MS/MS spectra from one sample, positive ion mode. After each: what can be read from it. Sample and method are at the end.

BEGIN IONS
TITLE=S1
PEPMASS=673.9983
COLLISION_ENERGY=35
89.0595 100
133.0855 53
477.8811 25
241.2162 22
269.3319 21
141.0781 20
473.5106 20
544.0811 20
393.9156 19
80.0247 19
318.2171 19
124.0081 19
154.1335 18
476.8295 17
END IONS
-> Low-mass fragments fit 154.1335 C8H16N3+, 89.0595 C4H9O2+. Possible markers: 89.0595 (polyethylene glycol unit). The spectrum may be mixed. Elutes at 18 s.

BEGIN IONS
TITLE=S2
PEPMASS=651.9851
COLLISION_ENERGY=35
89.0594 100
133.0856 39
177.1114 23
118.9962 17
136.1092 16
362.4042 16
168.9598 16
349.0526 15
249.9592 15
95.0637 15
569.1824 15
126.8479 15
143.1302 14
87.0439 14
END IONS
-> Low-mass fragments fit 89.0594 C4H9O2+, 87.0439 C4H7O2+. Possible markers: 89.0594 (polyethylene glycol unit). The spectrum may be mixed. Elutes at 19 s.

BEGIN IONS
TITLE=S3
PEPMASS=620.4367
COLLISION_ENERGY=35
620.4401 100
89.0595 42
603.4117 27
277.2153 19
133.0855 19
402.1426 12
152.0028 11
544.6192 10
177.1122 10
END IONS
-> Low-mass fragments fit 89.0595 C4H9O2+. Possible markers: 89.0595 (polyethylene glycol unit). Elutes at 19 s.

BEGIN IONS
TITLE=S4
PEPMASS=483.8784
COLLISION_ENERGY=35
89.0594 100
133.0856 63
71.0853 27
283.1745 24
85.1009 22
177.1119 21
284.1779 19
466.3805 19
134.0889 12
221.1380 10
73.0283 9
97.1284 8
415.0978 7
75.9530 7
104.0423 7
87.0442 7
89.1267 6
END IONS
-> Low-mass fragments fit 89.0594 C4H9O2+, 87.0442 C4H7O2+, 85.1009 C6H13+, 73.0283 C3H5O2+, 71.0853 C5H11+. Possible markers: 89.0594 (polyethylene glycol unit). The spectrum may be mixed. Elutes at 20 s.

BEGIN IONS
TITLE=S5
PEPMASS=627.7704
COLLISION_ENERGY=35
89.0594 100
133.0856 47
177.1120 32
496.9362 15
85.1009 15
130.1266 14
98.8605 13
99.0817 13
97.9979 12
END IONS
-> Low-mass fragments fit 89.0594 C4H9O2+, 85.1009 C6H13+. Possible markers: 89.0594 (polyethylene glycol unit). The spectrum may be mixed. Elutes at 21 s.

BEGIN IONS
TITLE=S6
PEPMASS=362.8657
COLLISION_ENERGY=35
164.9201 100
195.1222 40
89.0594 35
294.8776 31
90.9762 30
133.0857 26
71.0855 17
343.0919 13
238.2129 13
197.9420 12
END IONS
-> Likely inorganic or metal-containing ion. Confidence 0.80. Elutes at 21 s.

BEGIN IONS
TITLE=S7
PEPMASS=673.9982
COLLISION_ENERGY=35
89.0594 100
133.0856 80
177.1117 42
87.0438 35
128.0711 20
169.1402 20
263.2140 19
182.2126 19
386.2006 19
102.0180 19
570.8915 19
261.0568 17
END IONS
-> Low-mass fragments fit 102.0180 C3H4NO3+, 89.0594 C4H9O2+, 87.0438 C4H7O2+. Possible markers: 89.0594 (polyethylene glycol unit). The spectrum may be mixed. Elutes at 21 s.

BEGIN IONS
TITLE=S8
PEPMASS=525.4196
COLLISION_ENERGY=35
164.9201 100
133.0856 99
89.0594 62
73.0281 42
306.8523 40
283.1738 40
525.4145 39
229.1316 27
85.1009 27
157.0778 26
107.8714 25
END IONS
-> Low-mass fragments fit 89.0594 C4H9O2+, 85.1009 C6H13+, 73.0281 C3H5O2+. Possible markers: 89.0594 (polyethylene glycol unit). The spectrum may be mixed. Elutes at 23 s.

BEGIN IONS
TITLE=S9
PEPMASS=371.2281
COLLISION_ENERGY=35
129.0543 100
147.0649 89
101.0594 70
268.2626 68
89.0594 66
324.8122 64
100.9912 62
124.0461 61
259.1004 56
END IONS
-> Best ion formula, uncertain: C17H31N4O5+. This spectrum alone may not be enough to confirm it. Confidence 0.54. Elutes at 24 s.
Peaks: 147.0649 C6H11O4+; 129.0543 C6H9O3+; 101.0594 C5H9O2+

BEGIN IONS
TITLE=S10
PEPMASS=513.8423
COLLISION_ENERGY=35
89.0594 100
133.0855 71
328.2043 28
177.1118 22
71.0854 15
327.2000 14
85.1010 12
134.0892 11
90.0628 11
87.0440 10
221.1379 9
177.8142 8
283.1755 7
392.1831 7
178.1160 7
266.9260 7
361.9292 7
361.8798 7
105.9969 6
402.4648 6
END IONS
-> Likely inorganic or metal-containing ion. A better scan would help confirm this. Confidence 0.78. The spectrum may be mixed. Elutes at 24 s.

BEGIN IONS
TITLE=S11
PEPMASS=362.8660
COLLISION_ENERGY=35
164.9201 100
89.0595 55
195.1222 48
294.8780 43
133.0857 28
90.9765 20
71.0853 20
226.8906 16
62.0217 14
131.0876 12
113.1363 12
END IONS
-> Likely inorganic or metal-containing ion. Confidence 0.80. Elutes at 24 s.

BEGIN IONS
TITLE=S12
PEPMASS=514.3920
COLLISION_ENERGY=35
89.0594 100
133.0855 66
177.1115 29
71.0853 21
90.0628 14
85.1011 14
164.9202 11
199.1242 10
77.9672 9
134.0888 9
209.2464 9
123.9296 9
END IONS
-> Likely formula C25H52O9 ([M+NH4]+, ion C25H56NO9+). A better scan would help confirm this. Confidence 0.84. The spectrum may be mixed. Elutes at 25 s.
Peaks: 177.1115 C8H17O4+; 89.0594 C4H9O2+; 85.1011 C6H13+; 71.0853 C5H11+
Structure candidates for C25H52O9 [M+NH4]+, most likely first: CCCCCCCCCOCCOCCOCCOCCOCCOCCOCCOCCO, p=0.44; none of these, p=0.56

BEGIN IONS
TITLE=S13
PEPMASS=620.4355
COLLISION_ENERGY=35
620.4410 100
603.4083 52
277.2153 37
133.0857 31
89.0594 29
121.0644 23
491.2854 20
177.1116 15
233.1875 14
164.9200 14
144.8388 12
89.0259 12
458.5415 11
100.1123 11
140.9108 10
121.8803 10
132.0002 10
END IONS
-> Losses from the precursor: NH3 to 603.4083. Low-mass fragments fit 121.0644 C8H9O+, 100.1123 C6H14N+, 89.0594 C4H9O2+. Possible markers: 89.0594 (polyethylene glycol unit). Elutes at 25 s.

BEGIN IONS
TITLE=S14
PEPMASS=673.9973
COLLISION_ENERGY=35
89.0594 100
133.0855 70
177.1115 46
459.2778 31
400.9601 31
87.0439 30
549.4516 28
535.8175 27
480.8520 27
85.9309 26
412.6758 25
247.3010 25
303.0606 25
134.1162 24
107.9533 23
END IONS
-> Low-mass fragments fit 89.0594 C4H9O2+, 87.0439 C4H7O2+. Possible markers: 89.0594 (polyethylene glycol unit). Elutes at 26 s.

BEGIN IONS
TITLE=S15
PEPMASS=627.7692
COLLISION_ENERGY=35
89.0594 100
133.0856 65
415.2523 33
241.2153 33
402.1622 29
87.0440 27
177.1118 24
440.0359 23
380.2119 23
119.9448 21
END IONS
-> Low-mass fragments fit 89.0594 C4H9O2+, 87.0440 C4H7O2+. Possible markers: 89.0594 (polyethylene glycol unit). The spectrum may be mixed. Elutes at 26 s.

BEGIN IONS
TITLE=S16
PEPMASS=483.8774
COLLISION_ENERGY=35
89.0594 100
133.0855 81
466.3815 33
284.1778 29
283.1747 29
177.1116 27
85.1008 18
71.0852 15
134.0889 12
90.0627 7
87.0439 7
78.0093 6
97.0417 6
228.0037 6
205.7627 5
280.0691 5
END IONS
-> Low-mass fragments fit 89.0594 C4H9O2+, 87.0439 C4H7O2+, 85.1008 C6H13+, 71.0852 C5H11+. Possible markers: 89.0594 (polyethylene glycol unit). The spectrum may be mixed. Elutes at 26 s.

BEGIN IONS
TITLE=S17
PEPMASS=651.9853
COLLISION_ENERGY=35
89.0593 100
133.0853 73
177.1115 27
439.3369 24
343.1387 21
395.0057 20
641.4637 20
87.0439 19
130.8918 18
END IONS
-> Low-mass fragments fit 89.0593 C4H9O2+, 87.0439 C4H7O2+. Possible markers: 89.0593 (polyethylene glycol unit). Elutes at 27 s.

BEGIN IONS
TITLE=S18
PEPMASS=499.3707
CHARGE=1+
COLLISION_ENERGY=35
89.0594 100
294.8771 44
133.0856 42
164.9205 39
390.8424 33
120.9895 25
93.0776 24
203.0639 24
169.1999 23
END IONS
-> Low-mass fragments fit 89.0594 C4H9O2+. Possible markers: 89.0594 (polyethylene glycol unit). Elutes at 28 s.

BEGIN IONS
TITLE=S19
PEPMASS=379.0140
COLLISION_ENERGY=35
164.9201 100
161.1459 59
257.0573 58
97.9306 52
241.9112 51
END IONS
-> Likely inorganic or metal-containing ion. Confidence 0.65. Elutes at 29 s.

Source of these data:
Source: Homo sapiens
MS platform: Obitrap ID-X Tribrid
Sample metadata: decomposition stage: Skeletonised; clinical group: deceased body donor; time: 219 days post-mortem; material: tibial bone; method: reversed-phase C18, positive ESI, lipidomics
Data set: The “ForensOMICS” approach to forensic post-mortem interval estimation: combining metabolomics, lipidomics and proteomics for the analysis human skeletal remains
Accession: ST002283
